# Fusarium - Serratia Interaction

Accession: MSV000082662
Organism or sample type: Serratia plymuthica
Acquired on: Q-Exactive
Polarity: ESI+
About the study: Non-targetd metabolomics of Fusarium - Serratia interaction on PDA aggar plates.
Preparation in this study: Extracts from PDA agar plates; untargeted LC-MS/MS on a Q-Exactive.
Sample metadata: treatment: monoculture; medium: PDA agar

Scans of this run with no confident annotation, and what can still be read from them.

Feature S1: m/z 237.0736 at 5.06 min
• 83.0492 : 8 <C5H7O+>
• 84.0525 : 7
• 101.0599 : 19 <C5H9O2+>
• 102.0632 : 14
• 111.0441 : 19 <C6H7O2+>
• 112.0475 : 19
• 129.0545 : 46 <C6H9O3+>
• 130.0580 : 63
• 160.0686 : 17
• 165.0160 : 195 <C6H6NaO4+>
• 172.9779 : 5
• 201.0546 : 8
• 202.1156 : 112
• 219.0651 : 8
• 237.0735 : 999 <C10H14NaO5+ precursor>
Annotation: Ion formula probably C10H14NaO5+. Confidence 0.51.

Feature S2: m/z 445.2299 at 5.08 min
• 86.0966 : 678 <C5H12N+>
• 107.9741 : 15
• 133.0968 : 22
• 157.1338 : 999 <C8H17N2O+>
• 177.0528 : 20
• 185.1286 : 846 <C9H17N2O2+>
• 185.1639 : 116 <C10H21N2O+>
• 213.1604 : 19
• 215.1398 : 100 <C10H19N2O3+>
• 229.1544 : 40
• 239.1764 : 73 <C13H23N2O2+>
• 241.1049 : 19
• 261.1082 : 752 <C10H17N2O6+>
• 265.0689 : 20
• 284.1964 : 97 <C14H26N3O3+>
• 289.0608 : 20
• 348.1877 : 21
• 374.1921 : 30
• 409.2068 : 22
• 445.2361 : 113
Annotation: Ion formula probably C19H33N4O8+. Confidence 0.80.

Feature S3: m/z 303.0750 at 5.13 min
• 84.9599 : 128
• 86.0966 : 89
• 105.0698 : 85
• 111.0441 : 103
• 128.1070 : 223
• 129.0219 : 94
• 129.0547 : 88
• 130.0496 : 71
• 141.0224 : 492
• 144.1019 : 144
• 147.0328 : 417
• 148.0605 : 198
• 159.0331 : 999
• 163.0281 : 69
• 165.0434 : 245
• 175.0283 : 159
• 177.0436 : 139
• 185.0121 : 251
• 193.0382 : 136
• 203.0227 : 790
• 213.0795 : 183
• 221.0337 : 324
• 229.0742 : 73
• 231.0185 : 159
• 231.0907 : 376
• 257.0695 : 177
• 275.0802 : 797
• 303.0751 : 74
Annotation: Precursor loses CO to 275.0802, CH2O2 to 257.0695, C6H10O5 to 141.0224. By mass alone: 144.1019 C7H14NO2+, 130.0496 C5H8NO3+, 129.0547 C6H9O3+, 128.1070 C7H14NO+, 111.0441 C6H7O2+, 105.0698 C8H9+, 86.0966 C5H12N+. Formula candidates: C10H15N4O5S+ (score 0.23, explains 97%). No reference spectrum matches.

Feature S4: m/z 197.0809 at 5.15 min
• 97.0285 : 325 <C5H5O2+>
• 125.0234 : 999 <C6H5O3+>
• 143.0340 : 176 <C6H7O4+>
• 197.0808 : 119 <C10H13O4+ precursor>
Annotation: Likely formula C10H12O4 ([M+H]+, ion C10H13O4+). Confidence 0.81.

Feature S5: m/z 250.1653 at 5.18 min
• 83.0493 : 34
• 101.0596 : 35
• 105.0699 : 483 <C8H9+>
• 111.0440 : 597 <C6H7O2+>
• 129.0547 : 999 <C6H9O3+>
• 141.0179 : 38
• 142.0214 : 40
• 143.0706 : 44
• 157.1393 : 36
• 171.0655 : 166
• 174.0544 : 44
• 183.0657 : 113
• 189.0786 : 57
• 201.0758 : 258
• 201.1119 : 194 <C10H17O4+>
• 204.0651 : 80
• 209.0417 : 78
• 215.0913 : 64
• 226.9232 : 44
• 232.0610 : 75
• 232.1332 : 115
Annotation: Likely formula C11H20O5 ([M+NH4]+, ion C11H24NO5+). Confidence 0.78.

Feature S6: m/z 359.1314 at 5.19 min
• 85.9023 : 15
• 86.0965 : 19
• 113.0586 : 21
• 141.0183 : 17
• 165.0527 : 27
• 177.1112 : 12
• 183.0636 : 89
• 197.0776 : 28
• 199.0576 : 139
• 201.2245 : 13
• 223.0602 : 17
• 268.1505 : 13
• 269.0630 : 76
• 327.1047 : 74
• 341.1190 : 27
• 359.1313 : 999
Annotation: Precursor loses CH4O to 327.1047, C6H10O5 to 197.0776. By mass alone: 86.0965 C5H12N+. No confident formula. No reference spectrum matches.

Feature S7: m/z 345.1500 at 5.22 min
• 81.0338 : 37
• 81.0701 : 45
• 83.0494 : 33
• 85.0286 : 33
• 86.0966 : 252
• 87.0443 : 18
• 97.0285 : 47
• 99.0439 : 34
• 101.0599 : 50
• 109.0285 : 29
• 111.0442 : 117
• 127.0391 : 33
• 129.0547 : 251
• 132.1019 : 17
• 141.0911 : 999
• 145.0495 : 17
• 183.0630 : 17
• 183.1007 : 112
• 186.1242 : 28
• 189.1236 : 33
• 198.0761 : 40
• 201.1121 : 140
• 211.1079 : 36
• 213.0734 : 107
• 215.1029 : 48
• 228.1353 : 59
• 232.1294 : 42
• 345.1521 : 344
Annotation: By mass alone: 141.0911 C8H13O2+, 129.0547 C6H9O3+, 111.0442 C6H7O2+, 101.0599 C5H9O2+, 86.0966 C5H12N+. Often a marker: 86.0966 (leucine or isoleucine immonium); isomers are possible. No confident formula. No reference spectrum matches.

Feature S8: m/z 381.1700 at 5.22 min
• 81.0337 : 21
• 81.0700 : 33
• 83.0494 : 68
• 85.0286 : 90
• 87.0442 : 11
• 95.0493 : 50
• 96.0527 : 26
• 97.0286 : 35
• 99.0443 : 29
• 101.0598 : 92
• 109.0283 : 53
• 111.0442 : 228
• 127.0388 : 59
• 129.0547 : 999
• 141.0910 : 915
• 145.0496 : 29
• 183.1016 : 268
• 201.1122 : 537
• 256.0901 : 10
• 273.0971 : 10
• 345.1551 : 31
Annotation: Formula candidates: C23H25O5+ (score 0.88, explains 93%). If C23H25O5+: fragments: 201.1122 C10H17O4+, 183.1016 C10H15O3+, 141.0910 C8H13O2+, 129.0547 C6H9O3+, 127.0388 C6H7O3+, 111.0442 C6H7O2+, 109.0283 C6H5O2+, 101.0598 C5H9O2+, 95.0493 C6H7O+, 85.0286 C4H5O2+, 83.0494 C5H7O+. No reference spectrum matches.

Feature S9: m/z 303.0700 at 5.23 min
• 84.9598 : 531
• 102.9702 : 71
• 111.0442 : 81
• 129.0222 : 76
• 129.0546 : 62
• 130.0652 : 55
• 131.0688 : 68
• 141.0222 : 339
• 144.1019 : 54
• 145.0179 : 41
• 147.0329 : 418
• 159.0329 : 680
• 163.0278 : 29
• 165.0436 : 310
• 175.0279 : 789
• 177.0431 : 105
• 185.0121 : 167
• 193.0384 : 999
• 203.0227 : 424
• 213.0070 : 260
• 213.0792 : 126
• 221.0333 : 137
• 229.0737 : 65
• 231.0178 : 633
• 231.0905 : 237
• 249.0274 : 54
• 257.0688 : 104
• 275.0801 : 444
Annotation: By mass alone: 111.0442 C6H7O2+. No confident formula. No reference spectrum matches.

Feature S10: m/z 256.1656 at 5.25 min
• 124.0394 : 49 <C6H6NO2+>
• 138.1026 : 134 <C7H12N3+>
• 150.0551 : 23
• 156.0660 : 14
• 166.0977 : 999 <C8H12N3O+>
• 184.1081 : 80 <C8H14N3O2+>
• 210.0760 : 21
• 228.0872 : 21
• 232.9287 : 23
• 238.1077 : 26
• 256.1657 : 126 <C12H22N3O3+ precursor>
Annotation: Ion formula probably C12H22N3O3+. Confidence 0.51.

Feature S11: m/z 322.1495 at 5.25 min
• 81.0336 : 135 <C5H5O+>
• 83.0493 : 123 <C5H7O+>
• 85.0286 : 214 <C4H5O2+>
• 99.0441 : 209 <C5H7O2+>
• 103.0391 : 70 <C4H7O3+>
• 109.0287 : 207 <C6H5O2+>
• 111.0442 : 519 <C6H7O2+>
• 113.0600 : 56 <C6H9O2+>
• 123.0075 : 185
• 127.0390 : 761 <C6H7O3+>
• 129.0547 : 999 <C6H9O3+>
• 141.0184 : 296 <C6H5O4+>
• 141.0544 : 105 <C7H9O3+>
• 143.0708 : 116 <C7H11O3+>
• 145.0496 : 62 <C6H9O4+>
• 159.0654 : 67 <C7H11O4+>
• 195.0652 : 111 <C10H11O4+>
• 197.0447 : 523
• 202.0863 : 52 <C12H12NO2+>
• 213.0756 : 220 <C10H13O5+>
• 215.0550 : 191
• 230.0810 : 180
• 255.0864 : 828 <C12H15O6+>
• 271.0964 : 133
• 273.0966 : 480 <C12H17O7+>
• 276.0872 : 322
• 287.1127 : 807 <C13H19O7+>
• 299.0912 : 280
Annotation: Ion formula probably C13H24NO8+. Confidence 0.58.
Chance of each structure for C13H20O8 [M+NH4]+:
0.20 COC1OC(C)C(OC(C)=O)C(OC(C)=O)C1OC(C)=O
0.07 COC1C(OC(C)=O)C(C)OC(OC(C)=O)C1OC(C)=O
0.04 (3,4-diacetyloxy-6-methoxyoxan-2-yl)methyl acetate, COC1CC(OC(C)=O)C(OC(C)=O)C(COC(C)=O)O1
0.04 C=CCOC1OC(COC(C)=O)C(O)C(O)C1OC(C)=O
0.04 C=CCOC1OC(C(CO)OC(C)=O)C(O)C1OC(C)=O
0.61 something else

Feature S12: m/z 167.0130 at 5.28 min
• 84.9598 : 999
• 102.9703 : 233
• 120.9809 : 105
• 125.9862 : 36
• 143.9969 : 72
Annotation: Reads as inorganic or metal-containing ion. Confidence 0.80.

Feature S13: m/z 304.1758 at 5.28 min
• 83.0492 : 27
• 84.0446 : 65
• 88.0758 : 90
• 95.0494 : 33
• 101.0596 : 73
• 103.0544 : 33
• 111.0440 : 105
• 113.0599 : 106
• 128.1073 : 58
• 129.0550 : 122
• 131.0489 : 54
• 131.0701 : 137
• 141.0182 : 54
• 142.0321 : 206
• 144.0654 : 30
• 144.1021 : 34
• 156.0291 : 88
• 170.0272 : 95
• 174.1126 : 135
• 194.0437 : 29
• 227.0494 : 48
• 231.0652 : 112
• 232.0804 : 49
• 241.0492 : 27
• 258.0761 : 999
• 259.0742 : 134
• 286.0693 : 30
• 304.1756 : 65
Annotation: By mass alone: 174.1126 C8H16NO3+, 129.0550 C6H9O3+, 128.1073 C7H14NO+, 113.0599 C6H9O2+, 111.0440 C6H7O2+, 88.0758 C4H10NO+, 84.0446 C4H6NO+. No confident formula. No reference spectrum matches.

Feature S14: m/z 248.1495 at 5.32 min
• 83.0493 : 13
• 85.0287 : 32
• 99.0442 : 15
• 101.0598 : 159 <C5H9O2+>
• 103.0391 : 35
• 111.0441 : 16
• 113.0233 : 184 <C5H5O3+>
• 127.0393 : 42 <C6H7O3+>
• 129.0546 : 20
• 131.0340 : 999 <C5H7O4+>
• 141.0185 : 16
• 141.0545 : 13
• 145.0498 : 16
• 159.0290 : 11
• 173.0441 : 11
• 185.0815 : 14
• 199.0960 : 101 <C10H15O4+>
• 203.0912 : 421 <C9H15O5+>
• 212.1283 : 11
• 213.0752 : 17
• 217.1074 : 62 <C10H17O5+>
• 231.0867 : 12
Annotation: Likely formula C11H18O5 ([M+NH4]+, ion C11H22NO5+). Confidence 0.87.

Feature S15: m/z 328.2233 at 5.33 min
• 86.0966 : 432 <C5H12N+>
• 101.0596 : 43 <C5H9O2+>
• 116.0707 : 999 <C5H10NO2+>
• 158.9966 : 33
• 177.0073 : 14
• 185.1649 : 555 <C10H21N2O+>
• 186.9910 : 40
• 205.0017 : 122
• 210.0396 : 41
• 213.1598 : 197 <C11H21N2O2+>
• 223.0140 : 12
• 225.1607 : 67 <C12H21N2O2+>
• 229.1544 : 40 <C11H21N2O3+>
• 259.0501 : 64
• 268.2025 : 71 <C14H26N3O2+>
• 277.0615 : 12
• 287.0432 : 43
• 305.0535 : 14
• 328.2226 : 94 <C16H30N3O4+ precursor>
Annotation: [M+H]+ of C16H29N3O4; a weak lead is Ile-Val-Pro, CCC(C)C(N)C(=O)NC(C(=O)N1CCCC1C(=O)O)C(C)C or something close to it. Likely class: Carboxylic acids and derivatives. Confidence 0.52.
Chance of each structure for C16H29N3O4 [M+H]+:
0.29 Val-Leu-Pro, CC(C)CC(NC(=O)C(N)C(C)C)C(=O)N1CCCC1C(=O)O
0.14 Val-Ile-Pro, CCC(C)C(NC(=O)C(N)C(C)C)C(=O)N1CCCC1C(=O)O
0.06 Ile-Val-Pro, CCC(C)C(N)C(=O)NC(C(=O)N1CCCC1C(=O)O)C(C)C
0.05 Leu-Val-Pro, CC(C)CC(N)C(=O)NC(C(=O)N1CCCC1C(=O)O)C(C)C
0.46 something else
